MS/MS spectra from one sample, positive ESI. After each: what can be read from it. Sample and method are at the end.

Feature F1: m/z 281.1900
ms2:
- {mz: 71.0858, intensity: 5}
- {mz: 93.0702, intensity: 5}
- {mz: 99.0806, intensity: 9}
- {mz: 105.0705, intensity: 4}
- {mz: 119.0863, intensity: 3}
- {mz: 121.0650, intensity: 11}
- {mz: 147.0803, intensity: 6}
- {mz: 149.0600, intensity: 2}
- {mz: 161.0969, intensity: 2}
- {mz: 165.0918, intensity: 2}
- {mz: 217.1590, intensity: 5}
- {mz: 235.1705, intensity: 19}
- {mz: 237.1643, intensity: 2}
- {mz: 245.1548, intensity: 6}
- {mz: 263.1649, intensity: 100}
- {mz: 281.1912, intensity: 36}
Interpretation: Composition C20H25O+; not identified further. A better scan would help confirm this. Much of the strong signal is not assigned to this ion. The spectrum may be mixed. Retention 11.2 min. Collision energy 32.

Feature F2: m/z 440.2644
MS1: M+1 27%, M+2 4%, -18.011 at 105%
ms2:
- {mz: 70.0290, intensity: 6, ion: "C3H4NO+"}
- {mz: 79.0544, intensity: 5, ion: "C6H7+"}
- {mz: 81.0700, intensity: 8, ion: "C6H9+"}
- {mz: 88.0391, intensity: 5, ion: "C3H6NO2+"}
- {mz: 93.0697, intensity: 10, ion: "C7H9+"}
- {mz: 105.0700, intensity: 7, ion: "C8H9+"}
- {mz: 112.0393, intensity: 6, ion: "C5H6NO2+"}
- {mz: 116.0343, intensity: 100, ion: "C4H6NO3+"}
- {mz: 119.0853, intensity: 9, ion: "C9H11+"}
- {mz: 131.0858, intensity: 6, ion: "C10H11+"}
- {mz: 132.0655, intensity: 11, ion: "C5H10NO3+"}
- {mz: 133.1010, intensity: 10, ion: "C10H13+"}
- {mz: 147.1173, intensity: 6, ion: "C11H15+"}
- {mz: 158.0450, intensity: 32, ion: "C6H8NO4+"}
- {mz: 161.0971, intensity: 6, ion: "C11H13O+"}
- {mz: 161.1333, intensity: 9, ion: "C12H17+"}
- {mz: 175.1117, intensity: 8, ion: "C12H15O+"}
- {mz: 203.1803, intensity: 6, ion: "C15H23+"}
- {mz: 245.1910, intensity: 9, ion: "C17H25O+ (C6H13NO6 lost)"}
- {mz: 263.2020, intensity: 27}
- {mz: 404.2457, intensity: 17}
- {mz: 422.2540, intensity: 87, ion: "C23H36NO6+ (H2O lost)"}
Interpretation: Ion formula probably C23H38NO7+. (p = 0.86). Retention 11.2 min. Collision energy 32.

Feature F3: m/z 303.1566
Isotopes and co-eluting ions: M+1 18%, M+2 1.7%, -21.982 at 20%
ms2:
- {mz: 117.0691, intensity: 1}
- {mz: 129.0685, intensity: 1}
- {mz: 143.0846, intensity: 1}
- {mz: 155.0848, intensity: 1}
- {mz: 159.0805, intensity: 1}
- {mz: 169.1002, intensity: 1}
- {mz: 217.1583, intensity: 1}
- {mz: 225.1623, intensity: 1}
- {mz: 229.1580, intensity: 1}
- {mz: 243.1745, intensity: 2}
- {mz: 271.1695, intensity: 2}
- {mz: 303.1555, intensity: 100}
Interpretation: Ion formula probably C16H24NaO4+. Retention 11.2 min. Collision energy 32.

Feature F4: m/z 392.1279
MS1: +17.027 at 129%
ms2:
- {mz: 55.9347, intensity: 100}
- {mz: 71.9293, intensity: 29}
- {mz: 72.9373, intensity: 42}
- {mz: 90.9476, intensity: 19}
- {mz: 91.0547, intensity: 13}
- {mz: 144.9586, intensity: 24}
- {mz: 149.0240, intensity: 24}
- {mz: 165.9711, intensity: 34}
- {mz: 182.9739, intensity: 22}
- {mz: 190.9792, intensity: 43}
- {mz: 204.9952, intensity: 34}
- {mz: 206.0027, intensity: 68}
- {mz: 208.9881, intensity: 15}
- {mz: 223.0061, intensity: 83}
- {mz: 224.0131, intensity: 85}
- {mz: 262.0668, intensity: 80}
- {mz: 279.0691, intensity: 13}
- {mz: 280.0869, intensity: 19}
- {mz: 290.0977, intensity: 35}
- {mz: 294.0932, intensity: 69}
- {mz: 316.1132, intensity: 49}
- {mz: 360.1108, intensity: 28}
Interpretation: Likely iron adduct ion: FeC16H31NO4Cl+. (p = 0.81). Retention 11.2 min. Collision energy 32.

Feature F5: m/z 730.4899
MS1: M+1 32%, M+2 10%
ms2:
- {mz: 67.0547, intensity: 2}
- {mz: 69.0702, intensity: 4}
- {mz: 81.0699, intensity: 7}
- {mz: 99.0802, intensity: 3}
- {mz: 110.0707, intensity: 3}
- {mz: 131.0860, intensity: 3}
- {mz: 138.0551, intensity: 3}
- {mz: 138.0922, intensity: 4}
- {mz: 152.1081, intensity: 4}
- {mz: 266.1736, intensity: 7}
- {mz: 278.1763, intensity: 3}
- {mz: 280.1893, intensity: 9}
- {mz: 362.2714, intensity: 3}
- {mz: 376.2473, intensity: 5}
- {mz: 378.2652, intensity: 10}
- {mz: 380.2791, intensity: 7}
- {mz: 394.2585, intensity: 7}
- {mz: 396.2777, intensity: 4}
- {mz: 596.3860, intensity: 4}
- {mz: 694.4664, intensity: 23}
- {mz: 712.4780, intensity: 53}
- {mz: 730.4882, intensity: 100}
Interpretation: Low-mass fragments fit 138.0551 C7H8NO2+, 99.0802 C6H11O+, 81.0699 C6H9+, 69.0702 C5H9+. Retention 11.2 min. Collision energy 32.

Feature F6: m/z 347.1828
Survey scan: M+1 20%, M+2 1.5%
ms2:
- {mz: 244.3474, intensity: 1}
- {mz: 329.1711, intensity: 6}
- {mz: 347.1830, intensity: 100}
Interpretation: Ion formula probably C18H28NaO5+. A better scan would help confirm this. Retention 11.2 min. Collision energy 32.

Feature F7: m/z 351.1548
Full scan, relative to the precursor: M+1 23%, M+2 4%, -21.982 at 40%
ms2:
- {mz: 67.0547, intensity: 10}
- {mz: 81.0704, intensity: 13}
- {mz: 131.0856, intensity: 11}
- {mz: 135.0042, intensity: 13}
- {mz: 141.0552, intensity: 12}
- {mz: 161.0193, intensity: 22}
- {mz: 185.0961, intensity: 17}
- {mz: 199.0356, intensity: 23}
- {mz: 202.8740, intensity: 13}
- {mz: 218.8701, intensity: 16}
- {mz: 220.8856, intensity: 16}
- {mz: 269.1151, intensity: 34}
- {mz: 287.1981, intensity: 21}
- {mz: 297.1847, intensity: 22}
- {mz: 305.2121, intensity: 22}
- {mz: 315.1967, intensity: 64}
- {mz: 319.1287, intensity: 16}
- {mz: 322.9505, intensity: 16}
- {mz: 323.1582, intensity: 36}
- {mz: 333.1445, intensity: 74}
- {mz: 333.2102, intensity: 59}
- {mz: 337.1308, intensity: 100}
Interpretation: Mass differences fit H2O to 333.1445, CH4O to 319.1287. Low-mass fragments fit 141.0552 C7H9O3+, 131.0856 C10H11+, 81.0704 C6H9+, 67.0547 C5H7+. Retention 11.2 min. Collision energy 32.

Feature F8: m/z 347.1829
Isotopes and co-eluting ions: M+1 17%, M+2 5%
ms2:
- {mz: 230.1283, intensity: 1, ion: "C13H19NaO2+•"}
- {mz: 311.1616, intensity: 1}
- {mz: 329.1722, intensity: 6, ion: "C18H26NaO4+ (H2O lost)"}
- {mz: 347.1828, intensity: 100, ion: "C18H28NaO5+ precursor"}
Interpretation: Ion formula probably C18H28NaO5+. (p = 0.67). Retention 11.1 min. Collision energy 32.
Chance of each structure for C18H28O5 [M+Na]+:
  CCC=CCC1C(O)CC(=O)C1C=CC(O)CCCCC(=O)O (0.15)
  CCC1C(=O)CC(O)C1C=CC(O)CC=CCCCCC(=O)O (0.09)
  CCC(O)C=CC1C(O)CC(=O)C1CC=CCCCCC(=O)O (0.06)
  CCCCCC(O)C=CC1=C(CCCCC(=O)O)C(=O)CC1O (in silico) (0.03)
  something else (0.67)

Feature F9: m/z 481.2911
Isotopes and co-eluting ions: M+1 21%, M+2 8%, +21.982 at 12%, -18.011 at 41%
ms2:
- {mz: 81.0697, intensity: 7, ion: "C6H9+"}
- {mz: 84.0445, intensity: 9, ion: "C4H6NO+"}
- {mz: 84.0808, intensity: 18, ion: "C5H10N+"}
- {mz: 107.0491, intensity: 11, ion: "C7H7O+"}
- {mz: 119.0502, intensity: 7, ion: "C8H7O+"}
- {mz: 123.0441, intensity: 9, ion: "C7H7O2+"}
- {mz: 130.0505, intensity: 10, ion: "C5H8NO3+"}
- {mz: 147.0461, intensity: 6}
- {mz: 156.0652, intensity: 12, ion: "C7H10NO3+"}
- {mz: 157.0609, intensity: 9, ion: "C6H9N2O3+"}
- {mz: 165.0538, intensity: 7, ion: "C9H9O3+"}
- {mz: 173.0928, intensity: 11, ion: "C7H13N2O3+"}
- {mz: 182.0459, intensity: 11, ion: "C8H8NO4+"}
- {mz: 263.2003, intensity: 10, ion: "C17H27O2+"}
- {mz: 281.1937, intensity: 7}
- {mz: 299.2005, intensity: 12, ion: "C20H27O2+ (C5H14N2O5 lost)"}
- {mz: 334.2361, intensity: 7}
- {mz: 445.2725, intensity: 16}
- {mz: 463.2811, intensity: 100, ion: "C25H39N2O6+ (H2O lost)"}
- {mz: 471.7996, intensity: 7}
- {mz: 472.7986, intensity: 7}
- {mz: 481.2910, intensity: 29, ion: "C25H41N2O7+ precursor"}
Interpretation: Ion formula probably C25H41N2O7+. (p = 0.78). Retention 11.2 min. Collision energy 32.

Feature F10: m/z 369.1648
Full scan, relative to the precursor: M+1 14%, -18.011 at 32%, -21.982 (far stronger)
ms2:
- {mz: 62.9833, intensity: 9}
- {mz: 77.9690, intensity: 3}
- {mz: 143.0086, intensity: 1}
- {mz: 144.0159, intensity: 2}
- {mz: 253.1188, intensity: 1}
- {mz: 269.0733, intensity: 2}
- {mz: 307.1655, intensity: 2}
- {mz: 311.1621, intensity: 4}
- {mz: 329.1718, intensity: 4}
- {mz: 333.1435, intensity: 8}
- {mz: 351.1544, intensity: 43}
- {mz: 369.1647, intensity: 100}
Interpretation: Mass differences fit H2O to 351.1544, 2 H2O to 333.1435. Retention 11.2 min. Collision energy 32.

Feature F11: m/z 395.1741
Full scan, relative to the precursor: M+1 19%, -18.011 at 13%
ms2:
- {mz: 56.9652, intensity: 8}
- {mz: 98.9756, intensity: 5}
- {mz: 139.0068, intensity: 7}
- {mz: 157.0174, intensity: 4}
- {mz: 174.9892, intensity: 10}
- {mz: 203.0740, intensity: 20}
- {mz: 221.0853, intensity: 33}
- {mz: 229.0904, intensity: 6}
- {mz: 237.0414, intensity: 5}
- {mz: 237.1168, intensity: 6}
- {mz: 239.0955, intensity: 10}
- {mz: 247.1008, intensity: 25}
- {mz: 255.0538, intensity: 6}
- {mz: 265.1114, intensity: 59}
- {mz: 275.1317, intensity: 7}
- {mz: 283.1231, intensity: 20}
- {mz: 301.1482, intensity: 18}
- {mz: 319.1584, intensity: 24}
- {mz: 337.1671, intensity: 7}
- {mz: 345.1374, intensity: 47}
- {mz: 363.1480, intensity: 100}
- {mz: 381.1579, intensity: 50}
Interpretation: Likely calcium adduct ion: CaC16H34NO5Cl+. (p = 0.50). Retention 11.2 min. Collision energy 32.

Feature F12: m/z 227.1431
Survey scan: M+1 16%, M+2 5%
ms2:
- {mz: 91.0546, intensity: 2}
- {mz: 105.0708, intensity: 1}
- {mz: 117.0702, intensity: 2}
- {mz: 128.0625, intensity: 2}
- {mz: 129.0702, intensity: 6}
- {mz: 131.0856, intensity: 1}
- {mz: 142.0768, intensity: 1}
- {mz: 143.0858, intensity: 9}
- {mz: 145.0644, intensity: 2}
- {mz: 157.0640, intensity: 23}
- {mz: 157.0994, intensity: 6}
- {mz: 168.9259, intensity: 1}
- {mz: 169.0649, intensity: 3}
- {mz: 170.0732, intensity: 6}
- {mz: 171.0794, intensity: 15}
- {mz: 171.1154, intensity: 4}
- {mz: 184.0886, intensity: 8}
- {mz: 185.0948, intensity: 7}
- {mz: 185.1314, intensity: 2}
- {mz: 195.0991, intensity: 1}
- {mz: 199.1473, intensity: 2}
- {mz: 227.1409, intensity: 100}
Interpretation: Mass differences fit C4H8 to 171.0794. Low-mass fragments fit 143.0858 C11H11+, 131.0856 C10H11+, 129.0702 C10H9+, 117.0702 C9H9+, 91.0546 C7H7+. Retention 11.2 min. Collision energy 32.

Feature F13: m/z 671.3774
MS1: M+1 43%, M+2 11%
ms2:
- {mz: 176.9862, intensity: 2}
- {mz: 329.1691, intensity: 5}
- {mz: 347.1830, intensity: 100, ion: "C18H28NaO5+"}
Interpretation: Ion formula probably C36H56NaO10+. (p = 0.60). Retention 11.2 min. Collision energy 32.

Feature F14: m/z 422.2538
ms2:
- {mz: 71.0856, intensity: 9, ion: "C5H11+"}
- {mz: 86.0966, intensity: 12, ion: "C5H12N+"}
- {mz: 99.0803, intensity: 9, ion: "C6H11O+"}
- {mz: 112.0392, intensity: 8, ion: "C5H6NO2+"}
- {mz: 116.0344, intensity: 39, ion: "C4H6NO3+"}
- {mz: 117.0696, intensity: 6, ion: "C9H9+"}
- {mz: 119.0853, intensity: 8, ion: "C9H11+"}
- {mz: 131.0856, intensity: 24, ion: "C10H11+"}
- {mz: 133.1014, intensity: 17, ion: "C10H13+"}
- {mz: 147.1171, intensity: 6, ion: "C11H15+"}
- {mz: 158.0448, intensity: 28, ion: "C6H8NO4+"}
- {mz: 175.1128, intensity: 6, ion: "C12H15O+"}
- {mz: 177.0932, intensity: 9}
- {mz: 194.1181, intensity: 7, ion: "C11H16NO2+"}
- {mz: 208.1331, intensity: 11, ion: "C12H18NO2+"}
- {mz: 245.1911, intensity: 9, ion: "C17H25O+ (C6H11NO5 lost)"}
- {mz: 262.1811, intensity: 19, ion: "C16H24NO2+ (C7H12O4 lost)"}
- {mz: 263.1996, intensity: 8}
- {mz: 308.2273, intensity: 10}
- {mz: 358.2735, intensity: 7}
- {mz: 376.2849, intensity: 100}
- {mz: 404.2431, intensity: 13, ion: "C23H34NO5+ (H2O lost)"}
Interpretation: Ion formula probably C23H36NO6+. (p = 0.82) The spectrum may be mixed. Retention 11.2 min. Collision energy 32.

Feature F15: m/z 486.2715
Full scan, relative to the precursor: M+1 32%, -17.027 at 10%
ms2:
- {mz: 152.0570, intensity: 100, ion: "C5H6N5O+"}
- {mz: 178.0729, intensity: 5, ion: "C7H8N5O+"}
- {mz: 215.1441, intensity: 3}
- {mz: 260.0918, intensity: 3}
- {mz: 299.2012, intensity: 4}
- {mz: 468.2601, intensity: 12, ion: "C25H34N5O4+ (H2O lost)"}
- {mz: 486.2644, intensity: 14}
Interpretation: Ion formula probably C25H36N5O5+. (p = 0.66). Retention 11.1 min. Collision energy 32.

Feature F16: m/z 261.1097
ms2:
- {mz: 67.0543, intensity: 28, ion: "C5H7+ (C8H11NaO4 lost)"}
- {mz: 71.0128, intensity: 35, ion: "C3H3O2+ (C10H15NaO2 lost)"}
- {mz: 81.0700, intensity: 36, ion: "C6H9+ (C7H9NaO4 lost)"}
- {mz: 91.0543, intensity: 36, ion: "C7H7+ (C6H11NaO4 lost)"}
- {mz: 93.0700, intensity: 36, ion: "C7H9+ (C6H9NaO4 lost)"}
- {mz: 95.0854, intensity: 24, ion: "C7H11+ (C6H7NaO4 lost)"}
- {mz: 105.0700, intensity: 38, ion: "C8H9+ (C5H9NaO4 lost)"}
- {mz: 107.0857, intensity: 23, ion: "C8H11+ (C5H7NaO4 lost)"}
- {mz: 117.0701, intensity: 64, ion: "C9H9+ (C4H9NaO4 lost)"}
- {mz: 119.0855, intensity: 38, ion: "C9H11+ (C4H7NaO4 lost)"}
- {mz: 121.1010, intensity: 28, ion: "C9H13+ (C4H5NaO4 lost)"}
- {mz: 131.0858, intensity: 82, ion: "C10H11+ (C3H7NaO4 lost)"}
- {mz: 133.1016, intensity: 28, ion: "C10H13+ (C3H5NaO4 lost)"}
- {mz: 135.1168, intensity: 26, ion: "C10H15+ (C3H3NaO4 lost)"}
- {mz: 145.1013, intensity: 66, ion: "C11H13+ (C2H5NaO4 lost)"}
- {mz: 159.1167, intensity: 37, ion: "C12H15+ (CH3NaO4 lost)"}
- {mz: 173.0959, intensity: 25, ion: "C12H13O+ (CH5NaO3 lost)"}
- {mz: 189.1639, intensity: 56}
- {mz: 201.1639, intensity: 85}
- {mz: 215.1801, intensity: 62}
- {mz: 225.1636, intensity: 25}
- {mz: 243.1748, intensity: 100}
Interpretation: Ion formula probably C13H18NaO4+. The call may need more than this one scan. (p = 0.67) The spectrum may be mixed. Retention 11.2 min. Collision energy 32.

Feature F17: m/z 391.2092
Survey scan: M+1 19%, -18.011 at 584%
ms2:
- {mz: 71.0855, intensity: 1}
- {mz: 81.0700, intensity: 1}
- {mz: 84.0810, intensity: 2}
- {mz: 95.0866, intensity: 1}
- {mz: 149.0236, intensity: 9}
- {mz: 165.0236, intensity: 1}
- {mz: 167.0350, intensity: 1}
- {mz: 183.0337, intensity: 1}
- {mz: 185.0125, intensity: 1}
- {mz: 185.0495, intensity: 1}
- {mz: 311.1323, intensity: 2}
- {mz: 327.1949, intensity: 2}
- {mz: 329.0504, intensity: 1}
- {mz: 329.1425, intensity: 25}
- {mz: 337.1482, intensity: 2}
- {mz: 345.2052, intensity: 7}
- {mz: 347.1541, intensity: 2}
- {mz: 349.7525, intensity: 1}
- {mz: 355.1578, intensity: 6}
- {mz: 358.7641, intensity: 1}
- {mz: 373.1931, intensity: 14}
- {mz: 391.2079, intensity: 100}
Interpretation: Ion formula probably C20H32NaO6+. Retention 11.2 min. Collision energy 32.

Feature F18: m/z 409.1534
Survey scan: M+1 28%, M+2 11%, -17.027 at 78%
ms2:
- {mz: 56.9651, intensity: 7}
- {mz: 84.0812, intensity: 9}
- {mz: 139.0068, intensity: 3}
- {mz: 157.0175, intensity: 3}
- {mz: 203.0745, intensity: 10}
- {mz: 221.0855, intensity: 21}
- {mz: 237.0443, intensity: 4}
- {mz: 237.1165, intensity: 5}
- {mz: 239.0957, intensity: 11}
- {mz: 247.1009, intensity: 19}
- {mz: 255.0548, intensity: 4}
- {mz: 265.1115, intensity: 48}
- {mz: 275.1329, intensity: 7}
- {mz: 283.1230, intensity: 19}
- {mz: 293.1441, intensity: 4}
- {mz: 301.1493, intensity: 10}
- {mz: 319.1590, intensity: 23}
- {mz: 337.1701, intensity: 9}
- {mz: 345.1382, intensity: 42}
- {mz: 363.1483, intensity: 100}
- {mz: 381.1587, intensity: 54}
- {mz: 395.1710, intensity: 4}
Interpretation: Tentative formulas, best first: C17H31O7P2+ (score 0.32, explains 90%); C18H25N4O5S+ (score 0.12, explains 94%). Mass differences fit CO to 381.1587, CH2O2 to 363.1483, CH2O2 + H2O to 345.1382, C6H10O5 to 247.1009. Low-mass fragments fit 84.0812 C5H10N+. Retention 11.2 min. Collision energy 32.

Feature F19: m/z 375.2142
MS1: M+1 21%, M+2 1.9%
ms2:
- {mz: 160.0141, intensity: 1, ion: "C7H5NaO3+•"}
- {mz: 252.0170, intensity: 1}
- {mz: 357.2045, intensity: 6, ion: "C20H30NaO4+ (H2O lost)"}
- {mz: 375.2136, intensity: 100, ion: "C20H32NaO5+ precursor"}
Interpretation: Tentatively Prostaglandin E2, CCCCCC(O)C=CC1C(O)CC(=O)C1CC=CCCCC(=O)O or a related isomer (C20H32O5, [M+Na]+). (p = 0.52). Retention 11.2 min. Collision energy 32.
Chance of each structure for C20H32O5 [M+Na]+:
  Prostaglandin E2, CCCCCC(O)C=CC1C(O)CC(=O)C1CC=CCCCC(=O)O (0.41)
  PGI2, CCCCCC(O)C=CC1C(O)CC2OC(=CCCCC(=O)O)CC21 (0.20)
  PGD2 (LMFA03010004), CCCCCC(O)C=CC1C(=O)CC(O)C1CC=CCCCC(=O)O (0.08)
  Prostaglandin H2, CCCCCC(O)C=CC1C2CC(OO2)C1CC=CCCCC(=O)O (0.05)
  CCCCCC1C(=O)CC(O)C1C=CC(O)CC=CCCCC(=O)O (0.05)
  something else (0.21)

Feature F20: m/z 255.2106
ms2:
- {mz: 84.9596, intensity: 9}
- {mz: 95.0860, intensity: 5, ion: "C7H11+ (C12H16 lost)"}
- {mz: 105.0700, intensity: 5, ion: "C8H9+ (C11H18 lost)"}
- {mz: 131.0862, intensity: 5, ion: "C10H11+ (C9H16 lost)"}
- {mz: 133.1019, intensity: 7, ion: "C10H13+ (C9H14 lost)"}
- {mz: 139.0734, intensity: 7}
- {mz: 145.1009, intensity: 12, ion: "C11H13+ (C8H14 lost)"}
- {mz: 147.1171, intensity: 10, ion: "C11H15+ (C8H12 lost)"}
- {mz: 157.1023, intensity: 5, ion: "C12H13+ (C7H14 lost)"}
- {mz: 159.1165, intensity: 18, ion: "C12H15+ (C7H12 lost)"}
- {mz: 161.1334, intensity: 5, ion: "C12H17+ (C7H10 lost)"}
- {mz: 171.1175, intensity: 5, ion: "C13H15+ (C6H12 lost)"}
- {mz: 173.1315, intensity: 10}
- {mz: 185.0970, intensity: 8}
- {mz: 196.9201, intensity: 5}
- {mz: 199.1499, intensity: 8}
- {mz: 211.1493, intensity: 5, ion: "C16H19+ (C3H8 lost)"}
- {mz: 227.0228, intensity: 5}
- {mz: 237.1638, intensity: 7}
- {mz: 240.9390, intensity: 7}
- {mz: 241.0358, intensity: 9}
- {mz: 255.2121, intensity: 100, ion: "C19H27+ precursor"}
Interpretation: Ion formula probably C19H27+. (p = 0.86) The spectrum may be mixed. Retention 11.1 min. Collision energy 32.

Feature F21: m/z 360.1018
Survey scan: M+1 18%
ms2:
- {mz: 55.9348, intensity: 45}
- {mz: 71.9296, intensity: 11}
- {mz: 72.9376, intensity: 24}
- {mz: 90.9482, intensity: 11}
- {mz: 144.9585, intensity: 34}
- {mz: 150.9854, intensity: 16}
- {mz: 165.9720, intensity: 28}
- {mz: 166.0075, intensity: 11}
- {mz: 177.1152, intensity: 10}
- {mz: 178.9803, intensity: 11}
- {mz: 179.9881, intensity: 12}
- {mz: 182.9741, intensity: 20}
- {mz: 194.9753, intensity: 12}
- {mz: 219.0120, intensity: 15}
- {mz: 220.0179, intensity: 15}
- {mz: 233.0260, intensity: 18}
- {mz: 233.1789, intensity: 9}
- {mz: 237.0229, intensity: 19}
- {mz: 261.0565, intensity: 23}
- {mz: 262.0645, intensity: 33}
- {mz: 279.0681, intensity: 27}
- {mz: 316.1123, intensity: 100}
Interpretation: Likely iron adduct ion: FeC18H24O4+. (p = 0.90). Retention 11.2 min. Collision energy 32.

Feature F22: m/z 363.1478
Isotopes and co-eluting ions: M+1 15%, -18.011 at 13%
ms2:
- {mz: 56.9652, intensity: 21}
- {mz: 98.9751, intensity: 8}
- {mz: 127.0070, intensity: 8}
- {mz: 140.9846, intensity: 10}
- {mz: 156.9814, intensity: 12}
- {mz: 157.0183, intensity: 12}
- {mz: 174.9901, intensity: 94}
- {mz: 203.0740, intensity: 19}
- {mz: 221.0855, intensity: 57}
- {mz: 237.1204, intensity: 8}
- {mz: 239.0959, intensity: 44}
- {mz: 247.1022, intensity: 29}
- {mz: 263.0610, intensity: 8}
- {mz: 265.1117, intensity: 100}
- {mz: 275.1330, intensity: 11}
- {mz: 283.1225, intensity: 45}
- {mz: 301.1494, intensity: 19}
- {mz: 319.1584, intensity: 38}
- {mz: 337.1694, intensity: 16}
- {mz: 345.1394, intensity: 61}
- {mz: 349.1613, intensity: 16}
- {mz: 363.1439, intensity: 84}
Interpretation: Likely calcium adduct ion: CaC15H30NO4Cl+. (p = 0.68). Retention 11.2 min. Collision energy 32.

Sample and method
Organism: Homo sapiens
Instrument: Thermo Q Exactive HF-X Orbitrap
Material: seminal plasma
Birth outcome: Live birth
Clinical group: low semen quality
Run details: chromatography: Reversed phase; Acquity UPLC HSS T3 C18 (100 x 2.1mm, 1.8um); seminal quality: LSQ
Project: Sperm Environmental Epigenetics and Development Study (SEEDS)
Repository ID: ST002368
